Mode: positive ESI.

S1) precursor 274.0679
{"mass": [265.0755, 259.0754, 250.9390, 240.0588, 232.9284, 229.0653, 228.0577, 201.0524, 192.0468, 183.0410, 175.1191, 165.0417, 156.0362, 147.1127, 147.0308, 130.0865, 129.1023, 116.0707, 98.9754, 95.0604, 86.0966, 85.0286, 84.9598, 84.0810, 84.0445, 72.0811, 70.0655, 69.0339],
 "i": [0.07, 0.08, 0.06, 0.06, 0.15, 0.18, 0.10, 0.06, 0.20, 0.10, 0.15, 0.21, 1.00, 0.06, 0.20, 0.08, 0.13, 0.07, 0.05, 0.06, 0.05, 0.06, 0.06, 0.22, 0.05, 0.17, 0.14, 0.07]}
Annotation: Fragments with one fitting formula: 130.0865 C6H12NO2+, 116.0707 C5H10NO2+, 85.0286 C4H5O2+, 84.0810 C5H10N+, 84.0445 C4H6NO+, 72.0811 C4H10N+, 70.0655 C4H8N+, 69.0339 C4H5O+. Commonly read as 84.0810 (lysine or pipecolate immonium), though other structures fit. Formula: undetermined. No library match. It comes off at 17 s.

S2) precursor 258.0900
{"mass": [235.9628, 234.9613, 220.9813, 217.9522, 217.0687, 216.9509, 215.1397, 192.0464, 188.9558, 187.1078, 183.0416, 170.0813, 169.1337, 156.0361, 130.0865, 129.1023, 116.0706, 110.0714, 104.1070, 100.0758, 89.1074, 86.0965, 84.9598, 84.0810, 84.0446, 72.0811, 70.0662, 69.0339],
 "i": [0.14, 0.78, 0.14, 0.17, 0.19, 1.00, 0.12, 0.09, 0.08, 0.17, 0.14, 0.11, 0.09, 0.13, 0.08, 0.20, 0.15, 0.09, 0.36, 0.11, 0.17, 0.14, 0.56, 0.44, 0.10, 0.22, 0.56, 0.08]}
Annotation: Fragments with one fitting formula: 130.0865 C6H12NO2+, 116.0706 C5H10NO2+, 110.0714 C5H8N3+, 104.1070 C5H14NO+, 89.1074 C4H13N2+, 86.0965 C5H12N+, 84.0810 C5H10N+, 84.0446 C4H6NO+, 72.0811 C4H10N+, 69.0339 C4H5O+. Commonly read as 104.1070 (choline), 84.0810 (lysine or pipecolate immonium), though other structures fit. Formula: undetermined. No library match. It comes off at 18 s.

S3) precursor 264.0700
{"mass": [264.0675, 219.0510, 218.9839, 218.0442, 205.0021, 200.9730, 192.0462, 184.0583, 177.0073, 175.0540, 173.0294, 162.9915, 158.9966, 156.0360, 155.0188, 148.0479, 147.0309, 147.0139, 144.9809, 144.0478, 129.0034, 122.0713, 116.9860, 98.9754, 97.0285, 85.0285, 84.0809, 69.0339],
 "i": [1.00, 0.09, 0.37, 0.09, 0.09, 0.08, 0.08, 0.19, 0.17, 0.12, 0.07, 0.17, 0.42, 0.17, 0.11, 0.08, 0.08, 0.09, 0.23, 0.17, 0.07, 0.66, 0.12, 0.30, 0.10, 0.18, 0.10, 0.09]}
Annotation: Fragments with one fitting formula: 85.0285 C4H5O2+, 84.0809 C5H10N+, 69.0339 C4H5O+. Formula: undetermined. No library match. It comes off at 18 s.

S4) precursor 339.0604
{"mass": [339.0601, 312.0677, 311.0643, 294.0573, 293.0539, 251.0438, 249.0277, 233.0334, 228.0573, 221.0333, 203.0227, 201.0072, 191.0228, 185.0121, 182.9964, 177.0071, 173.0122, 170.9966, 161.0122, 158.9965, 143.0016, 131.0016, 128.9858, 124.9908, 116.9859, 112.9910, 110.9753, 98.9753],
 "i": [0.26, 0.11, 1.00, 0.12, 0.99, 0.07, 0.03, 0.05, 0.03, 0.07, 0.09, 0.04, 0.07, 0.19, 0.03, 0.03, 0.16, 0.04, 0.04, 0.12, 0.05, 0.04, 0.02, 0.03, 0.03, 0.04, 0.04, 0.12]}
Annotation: Likely metal adduct ion. It comes off at 19 s.

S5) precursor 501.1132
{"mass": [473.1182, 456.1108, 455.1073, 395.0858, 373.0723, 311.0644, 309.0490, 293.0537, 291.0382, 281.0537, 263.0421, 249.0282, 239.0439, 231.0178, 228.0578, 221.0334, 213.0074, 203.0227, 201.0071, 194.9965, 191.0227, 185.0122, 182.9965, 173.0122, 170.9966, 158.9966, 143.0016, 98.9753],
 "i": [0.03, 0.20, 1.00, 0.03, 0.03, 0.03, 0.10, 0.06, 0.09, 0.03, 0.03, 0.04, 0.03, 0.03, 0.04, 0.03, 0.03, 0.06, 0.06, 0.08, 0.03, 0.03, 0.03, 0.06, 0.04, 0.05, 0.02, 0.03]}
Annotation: Likely metal adduct ion. It comes off at 19 s.

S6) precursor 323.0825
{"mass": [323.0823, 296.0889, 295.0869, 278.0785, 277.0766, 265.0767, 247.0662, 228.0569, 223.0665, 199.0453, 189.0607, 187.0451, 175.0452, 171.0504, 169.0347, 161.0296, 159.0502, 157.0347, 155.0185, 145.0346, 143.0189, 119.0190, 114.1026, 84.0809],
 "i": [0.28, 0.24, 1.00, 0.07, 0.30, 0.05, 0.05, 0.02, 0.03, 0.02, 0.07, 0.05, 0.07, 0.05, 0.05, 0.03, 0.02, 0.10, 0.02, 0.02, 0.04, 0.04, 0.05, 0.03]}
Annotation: Mass differences fit CO to 295.0869, CH2O2 to 277.0766. Formula: undetermined. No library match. It comes off at 19 s.

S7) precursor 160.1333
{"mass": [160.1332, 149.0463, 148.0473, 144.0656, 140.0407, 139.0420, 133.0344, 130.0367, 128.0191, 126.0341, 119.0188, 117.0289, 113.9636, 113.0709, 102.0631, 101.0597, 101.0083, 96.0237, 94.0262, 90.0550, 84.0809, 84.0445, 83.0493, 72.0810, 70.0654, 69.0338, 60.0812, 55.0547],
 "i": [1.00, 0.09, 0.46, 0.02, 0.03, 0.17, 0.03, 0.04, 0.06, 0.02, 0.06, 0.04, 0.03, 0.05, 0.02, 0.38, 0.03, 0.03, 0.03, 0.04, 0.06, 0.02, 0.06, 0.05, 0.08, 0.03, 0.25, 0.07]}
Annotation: Ion formula C8H18NO2+; adduct and structure open. A better scan would help confirm this. It comes off at 19 s.
Peaks:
- m/z 160.1332 precursor
- m/z 101.0597 C5H9O2+ (loss of C3H9N)
- m/z 90.0550 C3H8NO2+ (loss of C5H10)
- m/z 84.0809 C5H10N+ (loss of C3H8O2)
- m/z 84.0445 C4H6NO+ (loss of C4H12O)
- m/z 83.0493 C5H7O+ (loss of C3H11NO)
- m/z 72.0810 C4H10N+ (loss of C4H8O2)
- m/z 70.0654 C4H8N+ (loss of C4H10O2)
- m/z 69.0338 C4H5O+ (loss of C4H13NO)
- m/z 60.0812 C3H10N+
- m/z 55.0547 C4H7+

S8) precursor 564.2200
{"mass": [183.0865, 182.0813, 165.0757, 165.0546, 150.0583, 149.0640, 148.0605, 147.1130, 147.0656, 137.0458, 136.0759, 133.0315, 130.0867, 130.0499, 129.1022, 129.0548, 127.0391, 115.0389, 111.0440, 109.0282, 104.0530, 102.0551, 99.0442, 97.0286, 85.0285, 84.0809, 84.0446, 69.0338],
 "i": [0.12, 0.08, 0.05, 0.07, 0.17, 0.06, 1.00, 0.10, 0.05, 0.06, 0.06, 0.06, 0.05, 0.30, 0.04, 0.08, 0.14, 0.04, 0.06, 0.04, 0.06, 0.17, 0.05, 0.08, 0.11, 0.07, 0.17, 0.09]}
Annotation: Fragments with one fitting formula: 147.1130 C6H15N2O2+, 136.0759 C8H10NO+, 130.0499 C5H8NO3+, 129.0548 C6H9O3+, 102.0551 C4H8NO2+, 97.0286 C5H5O2+, 85.0285 C4H5O2+, 84.0809 C5H10N+, 84.0446 C4H6NO+, 69.0338 C4H5O+. Commonly read as 84.0446 (glutamate or glutamine fragment), though other structures fit. Formula: undetermined. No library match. It comes off at 21 s.

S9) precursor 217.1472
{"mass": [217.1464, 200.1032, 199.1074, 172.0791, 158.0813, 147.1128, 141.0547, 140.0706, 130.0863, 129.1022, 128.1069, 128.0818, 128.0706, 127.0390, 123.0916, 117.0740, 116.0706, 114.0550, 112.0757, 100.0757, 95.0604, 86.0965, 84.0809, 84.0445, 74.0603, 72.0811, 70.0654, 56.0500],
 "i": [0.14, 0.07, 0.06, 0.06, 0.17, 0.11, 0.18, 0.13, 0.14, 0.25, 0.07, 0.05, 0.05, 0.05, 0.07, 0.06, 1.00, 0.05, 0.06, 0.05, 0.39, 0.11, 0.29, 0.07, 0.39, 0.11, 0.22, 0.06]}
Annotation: Fragments with one fitting formula: 86.0965 C5H12N+, 84.0809 C5H10N+, 72.0811 C4H10N+, 70.0654 C4H8N+, 56.0500 C3H6N+. Commonly read as 84.0809 (lysine or pipecolate immonium), 70.0654 (proline immonium), though other structures fit. Formula: undetermined. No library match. It comes off at 22 s.

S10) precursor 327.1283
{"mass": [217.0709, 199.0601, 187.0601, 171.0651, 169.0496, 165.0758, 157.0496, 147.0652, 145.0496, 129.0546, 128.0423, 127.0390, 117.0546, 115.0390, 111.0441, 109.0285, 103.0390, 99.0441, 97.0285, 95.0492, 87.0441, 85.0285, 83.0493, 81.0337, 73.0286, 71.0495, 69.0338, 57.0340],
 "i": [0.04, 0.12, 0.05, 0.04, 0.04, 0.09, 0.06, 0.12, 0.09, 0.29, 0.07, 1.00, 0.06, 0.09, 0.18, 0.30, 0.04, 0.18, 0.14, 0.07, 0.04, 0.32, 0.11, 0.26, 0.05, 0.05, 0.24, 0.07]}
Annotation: Ion formula C12H23O10+; adduct and structure open. Class: Fatty Acyls. It comes off at 22 s.
Peaks:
- m/z 199.0601 C9H11O5+
- m/z 169.0496 C8H9O4+
- m/z 165.0758 C6H13O5+
- m/z 157.0496 C7H9O4+
- m/z 147.0652 C6H11O4+
- m/z 145.0496 C6H9O4+
- m/z 129.0546 C6H9O3+
- m/z 127.0390 C6H7O3+
- m/z 117.0546 C5H9O3+
- m/z 115.0390 C5H7O3+
- m/z 111.0441 C6H7O2+
- m/z 109.0285 C6H5O2+
- m/z 99.0441 C5H7O2+
- m/z 97.0285 C5H5O2+
- m/z 95.0492 C6H7O+
- m/z 85.0285 C4H5O2+
- m/z 83.0493 C5H7O+
- m/z 81.0337 C5H5O+
- m/z 73.0286 C3H5O2+
- m/z 71.0495 C4H7O+
- m/z 69.0338 C4H5O+
- m/z 57.0340 C3H5O+
Possible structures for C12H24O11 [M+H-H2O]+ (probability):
- maltitol, OCC(O)C(O)C(OC1OC(CO)C(O)C(O)C1O)C(O)CO (0.28)
- alpha-Galf-(1->2)-Gal-OH, OCC(O)C(O)C(O)C(CO)OC1OC(C(O)CO)C(O)C1O (0.03)
- none of these (0.69)

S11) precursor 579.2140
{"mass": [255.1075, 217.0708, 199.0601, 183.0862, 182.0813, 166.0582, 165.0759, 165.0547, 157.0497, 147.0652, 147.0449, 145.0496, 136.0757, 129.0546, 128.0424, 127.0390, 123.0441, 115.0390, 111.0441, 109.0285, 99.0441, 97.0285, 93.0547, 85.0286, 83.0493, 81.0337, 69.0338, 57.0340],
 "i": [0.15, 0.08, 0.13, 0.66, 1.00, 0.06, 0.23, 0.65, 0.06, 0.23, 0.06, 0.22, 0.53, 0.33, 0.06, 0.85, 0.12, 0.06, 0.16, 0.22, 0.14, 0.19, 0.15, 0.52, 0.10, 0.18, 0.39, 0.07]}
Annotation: Likely formula C21H38O18 ([M+H]+, ion C21H39O18+). It comes off at 22 s.
Peaks:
- m/z 255.1075 C9H19O8+
- m/z 217.0708 C9H13O6+
- m/z 199.0601 C9H11O5+
- m/z 183.0862 C6H15O6+
- m/z 165.0759 C6H13O5+
- m/z 165.0547 C9H9O3+
- m/z 157.0497 C7H9O4+
- m/z 147.0652 C6H11O4+
- m/z 147.0449 C9H7O2+
- m/z 145.0496 C6H9O4+
- m/z 129.0546 C6H9O3+
- m/z 127.0390 C6H7O3+
- m/z 123.0441 C7H7O2+
- m/z 115.0390 C5H7O3+
- m/z 111.0441 C6H7O2+
- m/z 109.0285 C6H5O2+
- m/z 99.0441 C5H7O2+
- m/z 97.0285 C5H5O2+
- m/z 93.0547 C3H9O3+
- m/z 85.0286 C4H5O2+
- m/z 83.0493 C5H7O+
- m/z 81.0337 C5H5O+
- m/z 69.0338 C4H5O+
- m/z 57.0340 C3H5O+

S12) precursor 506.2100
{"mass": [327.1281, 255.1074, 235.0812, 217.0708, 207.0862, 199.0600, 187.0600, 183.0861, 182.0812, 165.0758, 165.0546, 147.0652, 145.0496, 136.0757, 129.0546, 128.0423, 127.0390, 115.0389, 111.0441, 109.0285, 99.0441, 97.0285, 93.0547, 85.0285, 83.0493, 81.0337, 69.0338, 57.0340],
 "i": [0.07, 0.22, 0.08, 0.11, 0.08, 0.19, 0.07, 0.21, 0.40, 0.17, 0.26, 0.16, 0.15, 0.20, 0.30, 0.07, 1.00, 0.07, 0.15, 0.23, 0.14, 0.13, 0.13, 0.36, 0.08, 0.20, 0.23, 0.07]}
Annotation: Tentative composition C18H36NO15+. It comes off at 22 s.
Peaks:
- m/z 327.1281 C12H23O10+
- m/z 255.1074 C9H19O8+
- m/z 235.0812 C9H15O7+
- m/z 217.0708 C9H13O6+
- m/z 207.0862 C8H15O6+
- m/z 199.0600 C9H11O5+
- m/z 187.0600 C8H11O5+
- m/z 183.0861 C6H15O6+
- m/z 182.0812 C9H12NO3+
- m/z 165.0758 C6H13O5+
- m/z 165.0546 C9H9O3+
- m/z 147.0652 C6H11O4+
- m/z 145.0496 C6H9O4+
- m/z 129.0546 C6H9O3+
- m/z 127.0390 C6H7O3+
- m/z 115.0389 C5H7O3+
- m/z 111.0441 C6H7O2+
- m/z 109.0285 C6H5O2+
- m/z 99.0441 C5H7O2+
- m/z 97.0285 C5H5O2+
- m/z 93.0547 C3H9O3+
- m/z 85.0285 C4H5O2+
- m/z 83.0493 C5H7O+
- m/z 81.0337 C5H5O+
- m/z 69.0338 C4H5O+
- m/z 57.0340 C3H5O+

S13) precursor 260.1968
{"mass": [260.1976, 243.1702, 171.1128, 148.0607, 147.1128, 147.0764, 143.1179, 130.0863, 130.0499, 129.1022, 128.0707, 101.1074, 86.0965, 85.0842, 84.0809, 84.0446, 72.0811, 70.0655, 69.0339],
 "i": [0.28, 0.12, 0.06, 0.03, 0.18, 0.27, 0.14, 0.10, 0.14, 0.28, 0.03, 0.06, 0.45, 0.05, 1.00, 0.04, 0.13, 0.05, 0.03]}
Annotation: Likely H-Lys-Leu-OH, CC(C)CC(NC(=O)C(N)CCCCN)C(=O)O or a close isomer (C12H25N3O3, [M+H]+). It comes off at 23 s.
Peaks:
- m/z 260.1976 precursor
- m/z 243.1702 C12H23N2O3+ (loss of NH3)
- m/z 171.1128 C8H15N2O2+ (loss of C4H11NO)
- m/z 147.1128 C6H15N2O2+
- m/z 147.0764 C5H11N2O3+
- m/z 143.1179 C7H15N2O+
- m/z 130.0863 C6H12NO2+
- m/z 130.0499 C5H8NO3+
- m/z 129.1022 C6H13N2O+
- m/z 101.1074 C5H13N2+
- m/z 86.0965 C5H12N+
- m/z 84.0809 C5H10N+
- m/z 72.0811 C4H10N+
- m/z 70.0655 C4H8N+
Possible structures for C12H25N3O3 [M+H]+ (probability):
- Lysyl-Isoleucine, CCC(C)C(NC(=O)C(N)CCCCN)C(=O)O (0.09)
- isoleucyl-lysine, CCC(C)C(N)C(=O)NC(CCCCN)C(=O)O (0.05)
- H-Lys-Leu-OH, CC(C)CC(NC(=O)C(N)CCCCN)C(=O)O (0.05)
- 6-amino-2-(2-aminohexanoylamino)hexanoic acid, CCCCC(N)C(=O)NC(CCCCN)C(=O)O (0.03)
- none of these (0.78)

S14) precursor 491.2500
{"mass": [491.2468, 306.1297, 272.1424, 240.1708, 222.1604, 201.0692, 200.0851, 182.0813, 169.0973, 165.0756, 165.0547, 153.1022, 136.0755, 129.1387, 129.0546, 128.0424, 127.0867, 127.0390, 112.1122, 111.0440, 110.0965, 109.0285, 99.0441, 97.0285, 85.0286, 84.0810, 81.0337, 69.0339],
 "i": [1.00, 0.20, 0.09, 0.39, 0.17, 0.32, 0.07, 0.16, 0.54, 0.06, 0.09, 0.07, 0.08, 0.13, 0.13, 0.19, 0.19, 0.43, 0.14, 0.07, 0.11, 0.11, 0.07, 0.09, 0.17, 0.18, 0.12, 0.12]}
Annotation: Fragments with one fitting formula: 129.1387 C7H17N2+, 112.1122 C7H14N+, 110.0965 C7H12N+, 85.0286 C4H5O2+, 84.0810 C5H10N+, 81.0337 C5H5O+, 69.0339 C4H5O+. Commonly read as 84.0810 (lysine or pipecolate immonium), though other structures fit. Tentative formulas, best first: C24H35N4O7+ (95% of fragment height). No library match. It comes off at 23 s.

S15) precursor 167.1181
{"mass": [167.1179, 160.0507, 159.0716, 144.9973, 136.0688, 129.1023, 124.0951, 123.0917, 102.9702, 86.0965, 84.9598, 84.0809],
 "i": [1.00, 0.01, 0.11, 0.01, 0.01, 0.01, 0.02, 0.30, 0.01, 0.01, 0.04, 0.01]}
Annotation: Tentative composition C9H15N2O+. It comes off at 23 s.
Peaks:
- m/z 167.1179 precursor
- m/z 123.0917 C7H11N2+ (loss of C2H4O)
- m/z 84.0809 C5H10N+ (loss of C4H5NO)

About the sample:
Species: Rattus norvegicus
Instrument: Q Exactive
Material: feces
Title: ONR RatStudy
Accession: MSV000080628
